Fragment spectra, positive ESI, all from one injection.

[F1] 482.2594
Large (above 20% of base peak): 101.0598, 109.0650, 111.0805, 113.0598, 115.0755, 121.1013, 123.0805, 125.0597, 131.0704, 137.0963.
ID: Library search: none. Candidate ion formulas, none certain: C21H40NO11+ (93% of fragment height). If right, neutral C21H36O11, [M+NH4]+. If C21H40NO11+: assigned ions: 137.0963 C9H13O+, 131.0704 C6H11O3+, 125.0597 C7H9O2+, 123.0805 C8H11O+, 121.1013 C9H13+, 115.0755 C6H11O2+, 113.0598 C6H9O2+, 111.0805 C7H11O+, 109.0650 C7H9O+, 101.0598 C5H9O2+. tR 5.9 min.

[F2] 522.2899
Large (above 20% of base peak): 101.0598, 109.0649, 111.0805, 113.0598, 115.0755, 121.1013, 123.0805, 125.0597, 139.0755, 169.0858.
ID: C24H44NO11+; most likely C24H40O11 as [M+NH4]+. No structure assigned. tR 5.9 min.
Assigned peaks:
- 169.0858 = C9H13O3+
- 139.0755 = C8H11O2+
- 125.0597 = C7H9O2+
- 123.0805 = C8H11O+
- 121.1013 = C9H13+
- 115.0755 = C6H11O2+
- 113.0598 = C6H9O2+
- 111.0805 = C7H11O+
- 109.0649 = C7H9O+
- 101.0598 = C5H9O2+

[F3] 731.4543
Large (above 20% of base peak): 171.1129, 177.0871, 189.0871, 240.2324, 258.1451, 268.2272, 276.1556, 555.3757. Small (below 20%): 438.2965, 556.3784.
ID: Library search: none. Candidate ion formulas, none certain: C34H63N6O11+ (100% of fragment height). Fragments with one fitting formula: 171.1129 C8H15N2O2+. tR 5.9 min.

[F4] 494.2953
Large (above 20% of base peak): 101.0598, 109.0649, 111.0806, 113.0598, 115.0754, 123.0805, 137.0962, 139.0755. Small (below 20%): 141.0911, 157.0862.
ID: C23H44NO10+; most likely C23H40O10 as [M+NH4]+. No structure assigned. tR 5.9 min.
Assigned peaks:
- 157.0862 = C8H13O3+
- 141.0911 = C8H13O2+
- 139.0755 = C8H11O2+
- 137.0962 = C9H13O+
- 123.0805 = C8H11O+
- 115.0754 = C6H11O2+
- 113.0598 = C6H9O2+
- 111.0806 = C7H11O+
- 109.0649 = C7H9O+
- 101.0598 = C5H9O2+

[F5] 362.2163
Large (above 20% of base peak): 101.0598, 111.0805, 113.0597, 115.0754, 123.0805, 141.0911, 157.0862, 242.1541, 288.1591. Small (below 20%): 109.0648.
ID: Ion formula probably C17H32NO7+. tR 5.9 min.
Assigned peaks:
- 242.1541 = C16H20NO+
- 157.0862 = C8H13O3+
- 141.0911 = C8H13O2+
- 123.0805 = C8H11O+
- 115.0754 = C6H11O2+
- 113.0597 = C6H9O2+
- 111.0805 = C7H11O+
- 109.0648 = C7H9O+
- 101.0598 = C5H9O2+

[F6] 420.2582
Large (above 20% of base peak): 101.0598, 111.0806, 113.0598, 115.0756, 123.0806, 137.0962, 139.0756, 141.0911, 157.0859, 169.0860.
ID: C20H38NO8+; most likely C20H34O8 as [M+NH4]+. No structure assigned. tR 5.9 min.
Assigned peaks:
- 169.0860 = C9H13O3+
- 157.0859 = C8H13O3+
- 141.0911 = C8H13O2+
- 139.0756 = C8H11O2+
- 137.0962 = C9H13O+
- 123.0806 = C8H11O+
- 115.0756 = C6H11O2+
- 113.0598 = C6H9O2+
- 111.0806 = C7H11O+
- 101.0598 = C5H9O2+

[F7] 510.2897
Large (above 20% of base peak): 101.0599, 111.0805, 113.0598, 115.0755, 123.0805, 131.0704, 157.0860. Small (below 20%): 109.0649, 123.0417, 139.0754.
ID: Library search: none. Candidate ion formulas, none certain: C27H44NO6S+ (92% of fragment height). Fragments with one fitting formula: 157.0860 C8H13O3+, 131.0704 C6H11O3+, 123.0805 C8H11O+, 115.0755 C6H11O2+, 113.0598 C6H9O2+, 111.0805 C7H11O+, 109.0649 C7H9O+, 101.0599 C5H9O2+. tR 6.1 min.

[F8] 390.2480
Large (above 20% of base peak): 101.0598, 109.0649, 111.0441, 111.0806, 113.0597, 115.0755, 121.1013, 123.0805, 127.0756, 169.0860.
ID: C19H36NO7+; most likely C19H32O7 as [M+NH4]+. No structure assigned. tR 6.1 min.
Assigned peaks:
- 169.0860 = C9H13O3+
- 127.0756 = C7H11O2+
- 123.0805 = C8H11O+
- 121.1013 = C9H13+
- 115.0755 = C6H11O2+
- 113.0597 = C6H9O2+
- 111.0806 = C7H11O+
- 111.0441 = C6H7O2+
- 109.0649 = C7H9O+
- 101.0598 = C5H9O2+

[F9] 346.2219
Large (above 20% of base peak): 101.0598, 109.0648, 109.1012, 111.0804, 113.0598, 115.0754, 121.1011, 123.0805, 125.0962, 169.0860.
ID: Ion formula probably C17H32NO6+. The call may need more than this one scan. tR 6.1 min.
Assigned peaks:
- 169.0860 = C9H13O3+
- 125.0962 = C8H13O+
- 123.0805 = C8H11O+
- 121.1011 = C9H13+
- 115.0754 = C6H11O2+
- 113.0598 = C6H9O2+
- 111.0804 = C7H11O+
- 109.1012 = C8H13+
- 109.0648 = C7H9O+
- 101.0598 = C5H9O2+

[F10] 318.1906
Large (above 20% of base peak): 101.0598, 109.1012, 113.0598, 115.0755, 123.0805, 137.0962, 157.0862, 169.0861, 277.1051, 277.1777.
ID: C15H28NO6+; most likely C15H24O6 as [M+NH4]+. No structure assigned. tR 6.1 min.
Assigned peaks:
- 169.0861 = C9H13O3+
- 157.0862 = C8H13O3+
- 137.0962 = C9H13O+
- 123.0805 = C8H11O+
- 115.0755 = C6H11O2+
- 113.0598 = C6H9O2+
- 109.1012 = C8H13+
- 101.0598 = C5H9O2+

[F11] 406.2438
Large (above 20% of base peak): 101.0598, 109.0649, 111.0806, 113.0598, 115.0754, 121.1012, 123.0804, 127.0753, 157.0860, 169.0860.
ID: C19H36NO8+; most likely C19H32O8 as [M+NH4]+. No structure assigned. tR 6.2 min.
Assigned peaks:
- 169.0860 = C9H13O3+
- 157.0860 = C8H13O3+
- 127.0753 = C7H11O2+
- 123.0804 = C8H11O+
- 121.1012 = C9H13+
- 115.0754 = C6H11O2+
- 113.0598 = C6H9O2+
- 111.0806 = C7H11O+
- 109.0649 = C7H9O+
- 101.0598 = C5H9O2+

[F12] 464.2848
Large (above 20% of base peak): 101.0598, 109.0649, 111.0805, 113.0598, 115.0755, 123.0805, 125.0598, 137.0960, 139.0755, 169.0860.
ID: C22H42NO9+; most likely C22H38O9 as [M+NH4]+. No structure assigned. tR 6.2 min.
Assigned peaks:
- 169.0860 = C9H13O3+
- 139.0755 = C8H11O2+
- 137.0960 = C9H13O+
- 125.0598 = C7H9O2+
- 123.0805 = C8H11O+
- 115.0755 = C6H11O2+
- 113.0598 = C6H9O2+
- 111.0805 = C7H11O+
- 109.0649 = C7H9O+
- 101.0598 = C5H9O2+

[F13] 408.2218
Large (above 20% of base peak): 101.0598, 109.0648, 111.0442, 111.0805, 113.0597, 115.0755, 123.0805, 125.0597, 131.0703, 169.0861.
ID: C18H34NO9+; most likely C18H30O9 as [M+NH4]+. No structure assigned. tR 6.2 min.
Assigned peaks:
- 169.0861 = C9H13O3+
- 131.0703 = C6H11O3+
- 125.0597 = C7H9O2+
- 123.0805 = C8H11O+
- 115.0755 = C6H11O2+
- 113.0597 = C6H9O2+
- 111.0805 = C7H11O+
- 111.0442 = C6H7O2+
- 109.0648 = C7H9O+
- 101.0598 = C5H9O2+

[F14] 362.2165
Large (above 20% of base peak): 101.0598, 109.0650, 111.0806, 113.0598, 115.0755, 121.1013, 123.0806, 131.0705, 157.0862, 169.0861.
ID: C17H32NO7+; most likely C17H28O7 as [M+NH4]+. No structure assigned. tR 6.3 min.
Assigned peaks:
- 169.0861 = C9H13O3+
- 157.0862 = C8H13O3+
- 131.0705 = C6H11O3+
- 123.0806 = C8H11O+
- 121.1013 = C9H13+
- 115.0755 = C6H11O2+
- 113.0598 = C6H9O2+
- 111.0806 = C7H11O+
- 109.0650 = C7H9O+
- 101.0598 = C5H9O2+

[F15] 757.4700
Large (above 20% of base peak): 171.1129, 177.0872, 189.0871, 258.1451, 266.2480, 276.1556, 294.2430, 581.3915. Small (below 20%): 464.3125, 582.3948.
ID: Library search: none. Candidate ion formulas, none certain: C36H65N6O11+ (100% of fragment height). Fragments with one fitting formula: 171.1129 C8H15N2O2+. tR 6.3 min.

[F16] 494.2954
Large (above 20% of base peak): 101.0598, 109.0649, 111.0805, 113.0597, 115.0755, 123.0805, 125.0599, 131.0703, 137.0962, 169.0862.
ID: C23H44NO10+; most likely C23H40O10 as [M+NH4]+. No structure assigned. tR 6.4 min.
Assigned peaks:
- 169.0862 = C9H13O3+
- 137.0962 = C9H13O+
- 131.0703 = C6H11O3+
- 125.0599 = C7H9O2+
- 123.0805 = C8H11O+
- 115.0755 = C6H11O2+
- 113.0597 = C6H9O2+
- 111.0805 = C7H11O+
- 109.0649 = C7H9O+
- 101.0598 = C5H9O2+

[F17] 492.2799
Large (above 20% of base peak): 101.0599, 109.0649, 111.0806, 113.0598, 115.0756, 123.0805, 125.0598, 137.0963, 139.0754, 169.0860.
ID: C23H42NO10+; most likely C23H38O10 as [M+NH4]+. No structure assigned. tR 6.5 min.
Assigned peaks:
- 169.0860 = C9H13O3+
- 139.0754 = C8H11O2+
- 137.0963 = C9H13O+
- 125.0598 = C7H9O2+
- 123.0805 = C8H11O+
- 115.0756 = C6H11O2+
- 113.0598 = C6H9O2+
- 111.0806 = C7H11O+
- 109.0649 = C7H9O+
- 101.0599 = C5H9O2+

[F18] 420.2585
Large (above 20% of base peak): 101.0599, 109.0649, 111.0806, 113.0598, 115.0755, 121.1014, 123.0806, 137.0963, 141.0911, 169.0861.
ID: C20H38NO8+; most likely C20H34O8 as [M+NH4]+. No structure assigned. tR 6.5 min.
Assigned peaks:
- 169.0861 = C9H13O3+
- 141.0911 = C8H13O2+
- 137.0963 = C9H13O+
- 123.0806 = C8H11O+
- 121.1014 = C9H13+
- 115.0755 = C6H11O2+
- 113.0598 = C6H9O2+
- 111.0806 = C7H11O+
- 109.0649 = C7H9O+
- 101.0599 = C5H9O2+

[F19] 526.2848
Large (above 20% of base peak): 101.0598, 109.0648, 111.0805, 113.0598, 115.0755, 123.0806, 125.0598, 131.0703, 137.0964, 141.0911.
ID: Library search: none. No confident formula. Fragments with one fitting formula: 141.0911 C8H13O2+, 137.0964 C9H13O+, 131.0703 C6H11O3+, 125.0598 C7H9O2+, 123.0806 C8H11O+, 115.0755 C6H11O2+, 113.0598 C6H9O2+, 111.0805 C7H11O+, 109.0648 C7H9O+, 101.0598 C5H9O2+. tR 6.5 min.

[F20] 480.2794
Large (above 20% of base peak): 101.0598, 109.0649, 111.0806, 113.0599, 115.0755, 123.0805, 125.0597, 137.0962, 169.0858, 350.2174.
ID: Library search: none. Candidate ion formulas, none certain: C22H42NO10+ (96% of fragment height). Fragments with one fitting formula: 137.0962 C9H13O+, 125.0597 C7H9O2+, 123.0805 C8H11O+, 115.0755 C6H11O2+, 113.0599 C6H9O2+, 111.0806 C7H11O+, 109.0649 C7H9O+, 101.0598 C5H9O2+. tR 6.5 min.

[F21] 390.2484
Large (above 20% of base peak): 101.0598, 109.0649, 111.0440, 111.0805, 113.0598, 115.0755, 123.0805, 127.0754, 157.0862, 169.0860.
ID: C19H36NO7+; most likely C19H32O7 as [M+NH4]+. No structure assigned. tR 6.5 min.
Assigned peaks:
- 169.0860 = C9H13O3+
- 157.0862 = C8H13O3+
- 127.0754 = C7H11O2+
- 123.0805 = C8H11O+
- 115.0755 = C6H11O2+
- 113.0598 = C6H9O2+
- 111.0805 = C7H11O+
- 111.0440 = C6H7O2+
- 109.0649 = C7H9O+
- 101.0598 = C5H9O2+

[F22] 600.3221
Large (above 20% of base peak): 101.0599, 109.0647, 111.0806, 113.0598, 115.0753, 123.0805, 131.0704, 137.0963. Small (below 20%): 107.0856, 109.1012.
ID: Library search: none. No confident formula. Fragments with one fitting formula: 137.0963 C9H13O+, 131.0704 C6H11O3+, 123.0805 C8H11O+, 115.0753 C6H11O2+, 113.0598 C6H9O2+, 111.0806 C7H11O+, 109.1012 C8H13+, 109.0647 C7H9O+, 107.0856 C8H11+, 101.0599 C5H9O2+. tR 6.5 min.

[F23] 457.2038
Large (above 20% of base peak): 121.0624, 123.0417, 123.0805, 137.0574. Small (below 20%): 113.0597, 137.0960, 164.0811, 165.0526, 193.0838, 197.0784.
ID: C20H34NaO10+; most likely C20H34O10 as [M+Na]+. No structure assigned. tR 6.5 min.
Assigned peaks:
- 197.0784 = C8H14NaO4+
- 193.0838 = C9H14NaO3+
- 165.0526 = C7H10NaO3+
- 137.0960 = C9H13O+
- 137.0574 = C6H10NaO2+
- 123.0805 = C8H11O+
- 123.0417 = C5H8NaO2+
- 121.0624 = C6H10NaO+
- 113.0597 = C6H9O2+

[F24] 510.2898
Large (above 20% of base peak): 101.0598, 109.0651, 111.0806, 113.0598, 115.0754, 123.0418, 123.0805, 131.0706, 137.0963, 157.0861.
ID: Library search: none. Candidate ion formulas, none certain: C27H44NO6S+ (92% of fragment height); C23H44NO11+ (92% of fragment height). Fragments with one fitting formula: 157.0861 C8H13O3+, 137.0963 C9H13O+, 131.0706 C6H11O3+, 123.0805 C8H11O+, 115.0754 C6H11O2+, 113.0598 C6H9O2+, 111.0806 C7H11O+, 109.0651 C7H9O+, 101.0598 C5H9O2+. tR 6.6 min.

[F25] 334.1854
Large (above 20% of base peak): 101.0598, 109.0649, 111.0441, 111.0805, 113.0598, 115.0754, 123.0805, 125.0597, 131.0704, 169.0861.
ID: C15H28NO7+; most likely C15H24O7 as [M+NH4]+. No structure assigned. tR 6.7 min.
Assigned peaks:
- 169.0861 = C9H13O3+
- 131.0704 = C6H11O3+
- 125.0597 = C7H9O2+
- 123.0805 = C8H11O+
- 115.0754 = C6H11O2+
- 113.0598 = C6H9O2+
- 111.0805 = C7H11O+
- 111.0441 = C6H7O2+
- 109.0649 = C7H9O+
- 101.0598 = C5H9O2+

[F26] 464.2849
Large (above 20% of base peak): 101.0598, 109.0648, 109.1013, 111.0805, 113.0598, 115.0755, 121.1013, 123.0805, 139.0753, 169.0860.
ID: C22H42NO9+; most likely C22H38O9 as [M+NH4]+. No structure assigned. tR 6.8 min.
Assigned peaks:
- 169.0860 = C9H13O3+
- 139.0753 = C8H11O2+
- 123.0805 = C8H11O+
- 121.1013 = C9H13+
- 115.0755 = C6H11O2+
- 113.0598 = C6H9O2+
- 111.0805 = C7H11O+
- 109.1013 = C8H13+
- 109.0648 = C7H9O+
- 101.0598 = C5H9O2+

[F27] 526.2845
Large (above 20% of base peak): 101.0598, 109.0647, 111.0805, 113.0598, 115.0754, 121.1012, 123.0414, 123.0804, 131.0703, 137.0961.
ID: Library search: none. No confident formula. Fragments with one fitting formula: 137.0961 C9H13O+, 131.0703 C6H11O3+, 123.0804 C8H11O+, 121.1012 C9H13+, 115.0754 C6H11O2+, 113.0598 C6H9O2+, 111.0805 C7H11O+, 109.0647 C7H9O+, 101.0598 C5H9O2+. tR 6.8 min.

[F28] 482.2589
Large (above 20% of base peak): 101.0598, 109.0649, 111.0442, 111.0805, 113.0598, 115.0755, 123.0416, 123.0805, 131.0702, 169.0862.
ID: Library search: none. No confident formula. Fragments with one fitting formula: 131.0702 C6H11O3+, 123.0805 C8H11O+, 115.0755 C6H11O2+, 113.0598 C6H9O2+, 111.0805 C7H11O+, 111.0442 C6H7O2+, 109.0649 C7H9O+, 101.0598 C5H9O2+. tR 6.9 min.

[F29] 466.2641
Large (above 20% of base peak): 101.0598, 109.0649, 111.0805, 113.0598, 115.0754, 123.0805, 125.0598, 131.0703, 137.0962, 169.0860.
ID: C21H40NO10+; most likely C21H36O10 as [M+NH4]+. No structure assigned. tR 6.9 min.
Assigned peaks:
- 169.0860 = C9H13O3+
- 137.0962 = C9H13O+
- 131.0703 = C6H11O3+
- 125.0598 = C7H9O2+
- 123.0805 = C8H11O+
- 115.0754 = C6H11O2+
- 113.0598 = C6H9O2+
- 111.0805 = C7H11O+
- 109.0649 = C7H9O+
- 101.0598 = C5H9O2+

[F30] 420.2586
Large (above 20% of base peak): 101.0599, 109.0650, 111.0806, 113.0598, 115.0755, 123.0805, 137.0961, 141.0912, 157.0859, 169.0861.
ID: C20H38NO8+; most likely C20H34O8 as [M+NH4]+. No structure assigned. tR 6.9 min.
Assigned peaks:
- 169.0861 = C9H13O3+
- 157.0859 = C8H13O3+
- 141.0912 = C8H13O2+
- 137.0961 = C9H13O+
- 123.0805 = C8H11O+
- 115.0755 = C6H11O2+
- 113.0598 = C6H9O2+
- 111.0806 = C7H11O+
- 109.0650 = C7H9O+
- 101.0599 = C5H9O2+

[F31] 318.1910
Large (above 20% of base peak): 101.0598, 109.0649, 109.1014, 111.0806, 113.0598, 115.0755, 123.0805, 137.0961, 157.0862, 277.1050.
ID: C15H28NO6+; most likely C15H24O6 as [M+NH4]+. No structure assigned. tR 6.9 min.
Assigned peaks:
- 157.0862 = C8H13O3+
- 137.0961 = C9H13O+
- 123.0805 = C8H11O+
- 115.0755 = C6H11O2+
- 113.0598 = C6H9O2+
- 111.0806 = C7H11O+
- 109.1014 = C8H13+
- 109.0649 = C7H9O+
- 101.0598 = C5H9O2+

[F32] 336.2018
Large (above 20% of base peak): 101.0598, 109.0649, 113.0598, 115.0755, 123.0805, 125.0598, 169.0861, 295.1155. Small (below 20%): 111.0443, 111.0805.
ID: Ion formula probably C15H30NO7+. tR 6.9 min.
Assigned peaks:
- 169.0861 = C9H13O3+
- 125.0598 = C7H9O2+
- 123.0805 = C8H11O+
- 115.0755 = C6H11O2+
- 113.0598 = C6H9O2+
- 111.0805 = C7H11O+
- 111.0443 = C6H7O2+
- 109.0649 = C7H9O+
- 101.0598 = C5H9O2+

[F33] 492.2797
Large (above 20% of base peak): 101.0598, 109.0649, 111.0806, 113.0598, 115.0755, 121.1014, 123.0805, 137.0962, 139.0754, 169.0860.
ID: C23H42NO10+; most likely C23H38O10 as [M+NH4]+. No structure assigned. tR 7.0 min.
Assigned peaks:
- 169.0860 = C9H13O3+
- 139.0754 = C8H11O2+
- 137.0962 = C9H13O+
- 123.0805 = C8H11O+
- 121.1014 = C9H13+
- 115.0755 = C6H11O2+
- 113.0598 = C6H9O2+
- 111.0806 = C7H11O+
- 109.0649 = C7H9O+
- 101.0598 = C5H9O2+

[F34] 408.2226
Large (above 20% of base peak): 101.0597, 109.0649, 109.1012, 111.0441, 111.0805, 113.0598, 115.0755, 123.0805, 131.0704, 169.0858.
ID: C18H34NO9+; most likely C18H30O9 as [M+NH4]+. No structure assigned. tR 7.0 min.
Assigned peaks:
- 169.0858 = C9H13O3+
- 131.0704 = C6H11O3+
- 123.0805 = C8H11O+
- 115.0755 = C6H11O2+
- 113.0598 = C6H9O2+
- 111.0805 = C7H11O+
- 111.0441 = C6H7O2+
- 109.1012 = C8H13+
- 109.0649 = C7H9O+
- 101.0597 = C5H9O2+

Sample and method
Species: Paraburkholderia sp. GV052
Instrument: Q Exactive
Preparation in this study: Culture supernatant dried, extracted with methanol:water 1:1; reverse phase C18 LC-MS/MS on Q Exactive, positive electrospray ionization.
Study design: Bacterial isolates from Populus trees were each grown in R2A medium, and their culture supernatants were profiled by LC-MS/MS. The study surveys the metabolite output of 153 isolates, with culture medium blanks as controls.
Medium: R2A
Material: culture supernatant
Extract: methanol-water (1:1)
Strain: Paraburkholderia sp. GV052
Method: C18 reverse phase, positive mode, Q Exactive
Study: Populus trees 153 microbial isolates
Accession: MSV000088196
